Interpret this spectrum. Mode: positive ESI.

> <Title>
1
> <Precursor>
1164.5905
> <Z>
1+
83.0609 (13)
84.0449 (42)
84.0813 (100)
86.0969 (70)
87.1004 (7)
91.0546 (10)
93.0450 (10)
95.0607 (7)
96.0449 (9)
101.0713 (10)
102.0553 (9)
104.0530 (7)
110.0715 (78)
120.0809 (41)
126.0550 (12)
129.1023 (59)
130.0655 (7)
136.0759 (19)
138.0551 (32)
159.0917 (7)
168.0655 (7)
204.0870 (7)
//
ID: By mass alone: 159.0917 C10H11N2+, 130.0655 C9H8N+, 120.0809 C8H10N+, 110.0715 C5H8N3+, 102.0553 C4H8NO2+, 101.0713 C4H9N2O+, 96.0449 C5H6NO+, 95.0607 C5H7N2+, 93.0450 C5H5N2+, 91.0546 C7H7+, 86.0969 C5H12N+, 84.0813 C5H10N+, 84.0449 C4H6NO+, 83.0609 C4H7N2+. Eluted at 6.0 min.

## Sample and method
Instrument: Q Exactive
Run type: pooled QC
Method: C8 column, positive mode, Q Exactive
Study: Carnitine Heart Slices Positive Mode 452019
